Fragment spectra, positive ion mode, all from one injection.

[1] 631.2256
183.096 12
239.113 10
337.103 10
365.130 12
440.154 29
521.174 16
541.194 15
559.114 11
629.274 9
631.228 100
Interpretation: No confident formula. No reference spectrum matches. Elutes at 2.8 min.

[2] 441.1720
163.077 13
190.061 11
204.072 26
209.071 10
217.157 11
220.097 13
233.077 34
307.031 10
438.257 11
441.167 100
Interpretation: No confident formula. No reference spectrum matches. Elutes at 3.1 min.

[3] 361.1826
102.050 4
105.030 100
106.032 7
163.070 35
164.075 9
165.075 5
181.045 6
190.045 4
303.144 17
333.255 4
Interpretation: Ion formula probably C20H26NO5+. The selected precursor is its M+1 isotope peak. Elutes at 3.1 min.

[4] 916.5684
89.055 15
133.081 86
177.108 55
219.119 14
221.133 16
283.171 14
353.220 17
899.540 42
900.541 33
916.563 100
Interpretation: Losses from the precursor: NH3 to 899.540. No confident formula. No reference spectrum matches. Elutes at 4.0 min.

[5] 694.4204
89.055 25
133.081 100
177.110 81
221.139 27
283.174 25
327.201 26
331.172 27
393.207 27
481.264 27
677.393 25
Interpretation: Losses from the precursor: NH3 to 677.393. No confident formula. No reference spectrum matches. Elutes at 4.1 min.

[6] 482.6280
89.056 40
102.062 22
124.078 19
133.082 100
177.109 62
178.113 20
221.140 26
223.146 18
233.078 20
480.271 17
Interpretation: No confident formula. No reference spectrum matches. Elutes at 4.3 min.

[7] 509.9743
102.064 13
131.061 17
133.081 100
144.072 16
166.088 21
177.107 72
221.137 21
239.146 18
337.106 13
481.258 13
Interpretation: By mass alone: 131.061 C8H7N2+. No confident formula. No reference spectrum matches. Elutes at 4.3 min.

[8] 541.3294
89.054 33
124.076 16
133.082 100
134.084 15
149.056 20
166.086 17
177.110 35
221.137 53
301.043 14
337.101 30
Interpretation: By mass alone: 166.086 C9H12NO2+. No confident formula. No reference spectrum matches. Elutes at 4.4 min.

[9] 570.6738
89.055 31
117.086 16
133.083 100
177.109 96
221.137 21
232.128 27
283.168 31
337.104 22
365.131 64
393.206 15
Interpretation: No confident formula. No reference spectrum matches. Elutes at 4.4 min.

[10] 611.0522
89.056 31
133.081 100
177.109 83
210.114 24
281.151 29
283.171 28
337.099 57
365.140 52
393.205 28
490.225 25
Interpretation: No confident formula. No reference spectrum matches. Elutes at 4.5 min.

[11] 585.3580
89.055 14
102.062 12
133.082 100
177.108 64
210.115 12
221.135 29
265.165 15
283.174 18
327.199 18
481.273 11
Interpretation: No confident formula. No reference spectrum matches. Elutes at 4.6 min.

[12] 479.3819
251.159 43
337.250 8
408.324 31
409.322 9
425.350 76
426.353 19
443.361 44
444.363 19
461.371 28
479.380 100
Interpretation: Likely Putrescine-CA, CC(CCC(=O)NCCCCN)C1CCC2C3C(O)CC4CC(O)CCC4(C)C3CC(O)C12C or a close isomer (C28H50N2O4, [M+H]+). Elutes at 4.6 min.
Chance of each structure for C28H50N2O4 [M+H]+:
- 0.47 Putrescine-CA, CC(CCC(=O)NCCCCN)C1CCC2C3C(O)CC4CC(O)CCC4(C)C3CC(O)C12C
- 0.03 CC(CCC(=O)NCCCCN)C1CCC2C3C(O)C(O)C4CC(O)CCC4(C)C3CCC12C (in silico)
- 0.50 something else
Peak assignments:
- 479.380 = C28H51N2O4+ (precursor)
- 461.371 = C28H49N2O3+ loss of H2O
- 443.361 = C28H47N2O2+ loss of 2 H2O
- 425.350 = C28H45N2O+ loss of 3 H2O
- 409.322 = C27H41N2O+ loss of CH10O3
- 408.324 = C28H42NO+ loss of H9NO3

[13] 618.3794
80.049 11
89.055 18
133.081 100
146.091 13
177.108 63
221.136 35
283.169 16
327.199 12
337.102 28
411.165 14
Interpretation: By mass alone: 80.049 C5H6N+. No confident formula. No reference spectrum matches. Elutes at 4.7 min.

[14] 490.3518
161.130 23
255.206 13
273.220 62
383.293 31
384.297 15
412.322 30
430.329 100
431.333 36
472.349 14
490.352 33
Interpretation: Ion formula probably C29H48NO5+. The call may need more than this one scan. Elutes at 5.0 min.
Peak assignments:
- 490.352 = C29H48NO5+ (precursor)
- 430.329 = C27H44NO3+ loss of C2H4O2
- 412.322 = C27H42NO2+ loss of C2H6O3
- 383.293 = C26H39O2+ loss of C3H9NO3
- 273.220 = C19H29O+

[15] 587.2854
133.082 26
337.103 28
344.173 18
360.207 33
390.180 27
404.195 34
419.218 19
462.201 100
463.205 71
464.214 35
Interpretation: C33H39N4O6+; most likely C33H38N4O6 as [M+H]+. No structure assigned. Elutes at 5.0 min.
Chance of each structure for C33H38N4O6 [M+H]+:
- 0.12 C=CC1=C(C)C(=O)NC1=CC1=NC(=Cc2[nH]c(CC3NC(=O)C(CC)=C3C)c(C)c2CCC(=O)O)C(CCC(=O)O)=C1C (in silico)
- 0.88 something else
Peak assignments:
- 462.201 = C26H28N3O5+ loss of C7H11NO
- 419.218 = C22H31N2O6+ loss of C11H8N2
- 404.195 = C24H26N3O3+ loss of C9H13NO3
- 390.180 = C23H24N3O3+ loss of C10H15NO3
- 360.207 = C23H26N3O+
- 344.173 = C19H24N2O4+•

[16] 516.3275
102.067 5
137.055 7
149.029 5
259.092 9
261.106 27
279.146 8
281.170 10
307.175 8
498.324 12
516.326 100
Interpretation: Ion formula C28H47NNaO6+; adduct and structure open. This ion alone may not settle the call. Elutes at 5.1 min.

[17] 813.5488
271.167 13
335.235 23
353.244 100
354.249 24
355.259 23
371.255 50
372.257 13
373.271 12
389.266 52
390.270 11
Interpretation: Ion formula C48H77O10+; adduct and structure open. This ion alone may not settle the call. Elutes at 5.1 min.

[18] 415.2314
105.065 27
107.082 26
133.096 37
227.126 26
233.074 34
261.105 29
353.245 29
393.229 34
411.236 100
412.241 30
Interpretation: Ion formula probably C21H35O8+. This ion alone may not settle the call. Some main peaks are unassigned, so the spectrum may be mixed. Elutes at 5.1 min.

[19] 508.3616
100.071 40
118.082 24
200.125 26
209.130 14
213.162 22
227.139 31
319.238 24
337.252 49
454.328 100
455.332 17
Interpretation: Ion formula C29H50NO6+; adduct and structure open. Some main peaks are unassigned, so the spectrum may be mixed. Elutes at 5.2 min.

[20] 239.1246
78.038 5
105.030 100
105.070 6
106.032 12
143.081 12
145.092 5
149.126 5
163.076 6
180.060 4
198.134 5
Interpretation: No confident formula. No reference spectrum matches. Elutes at 5.5 min.

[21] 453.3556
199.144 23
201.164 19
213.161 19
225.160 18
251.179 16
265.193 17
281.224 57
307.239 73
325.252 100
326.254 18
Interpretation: Ion formula C27H49O5+; adduct and structure open. This scan alone may not settle the call. Some main peaks are unassigned, so the spectrum may be mixed. Elutes at 5.6 min.

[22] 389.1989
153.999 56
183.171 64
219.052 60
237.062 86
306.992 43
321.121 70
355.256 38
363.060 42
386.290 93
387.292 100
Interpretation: No confident formula. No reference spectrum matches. Elutes at 5.7 min.

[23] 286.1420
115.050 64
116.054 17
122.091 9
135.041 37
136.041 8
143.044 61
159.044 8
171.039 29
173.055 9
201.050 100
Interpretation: No confident formula. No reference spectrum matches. Elutes at 5.9 min.

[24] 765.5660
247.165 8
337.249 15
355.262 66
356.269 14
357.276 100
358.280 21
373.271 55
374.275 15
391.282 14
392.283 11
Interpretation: Ion formula probably C48H77O7+. Elutes at 5.9 min.
Peak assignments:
- 391.282 = C24H39O4+
- 373.271 = C24H37O3+
- 357.276 = C24H37O2+
- 356.269 = C24H36O2+•
- 355.262 = C24H35O2+

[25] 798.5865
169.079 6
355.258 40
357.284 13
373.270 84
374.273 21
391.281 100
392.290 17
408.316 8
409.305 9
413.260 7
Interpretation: Ion formula C48H80NO8+; adduct and structure open. This ion alone may not settle the call. Elutes at 5.9 min.

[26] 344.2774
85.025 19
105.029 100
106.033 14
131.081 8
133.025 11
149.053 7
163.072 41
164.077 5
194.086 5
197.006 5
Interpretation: Ion formula probably C19H38NO4+. This scan alone may not settle the call. Some main peaks are unassigned, so the spectrum may be mixed. Elutes at 6.0 min.

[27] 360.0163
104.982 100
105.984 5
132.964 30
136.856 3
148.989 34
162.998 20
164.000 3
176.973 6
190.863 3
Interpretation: Reads as inorganic or metal-containing ion. Elutes at 6.1 min.

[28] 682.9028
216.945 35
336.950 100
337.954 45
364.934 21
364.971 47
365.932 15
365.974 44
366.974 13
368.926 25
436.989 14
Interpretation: Reads as inorganic or metal-containing ion. Elutes at 6.1 min.

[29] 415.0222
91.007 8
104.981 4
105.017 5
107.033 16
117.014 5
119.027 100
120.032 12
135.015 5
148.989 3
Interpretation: By mass alone: 107.033 C3H7O4+, 105.017 C3H5O4+. No confident formula. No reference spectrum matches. Elutes at 6.1 min.

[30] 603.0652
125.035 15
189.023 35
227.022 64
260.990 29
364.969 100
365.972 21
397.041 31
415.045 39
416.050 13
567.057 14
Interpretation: Formula candidates: C19H22F2N2O16P+ 0.17. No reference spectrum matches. Elutes at 6.1 min.

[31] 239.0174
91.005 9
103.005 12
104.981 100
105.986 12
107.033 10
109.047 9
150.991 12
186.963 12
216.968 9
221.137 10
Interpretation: Reads as inorganic or metal-containing ion. Elutes at 6.2 min.

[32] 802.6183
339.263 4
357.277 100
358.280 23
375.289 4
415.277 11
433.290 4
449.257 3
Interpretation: Ion formula probably C48H84NO8+. This ion alone may not settle the call. Elutes at 6.2 min.
Peak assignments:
- 375.289 = C24H39O3+
- 357.277 = C24H37O2+

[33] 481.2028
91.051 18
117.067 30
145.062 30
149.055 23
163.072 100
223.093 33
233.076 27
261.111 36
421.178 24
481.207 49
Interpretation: No confident formula. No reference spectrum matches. Elutes at 6.3 min.

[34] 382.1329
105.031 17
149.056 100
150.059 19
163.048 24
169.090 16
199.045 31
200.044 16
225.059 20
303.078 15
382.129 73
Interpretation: Ion formula probably C20H22NaO6+. The selected precursor is its M+1 isotope peak. Elutes at 6.4 min.

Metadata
Sample origin: Homo sapiens
Acquired on: maXis
Study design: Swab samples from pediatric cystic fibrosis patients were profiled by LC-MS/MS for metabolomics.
Method: maXis LC-MS/MS
Clinical group: pediatric cystic fibrosis
Data set: Pediatric CF samples
Keywords: Cystic fibrosis, pediatric
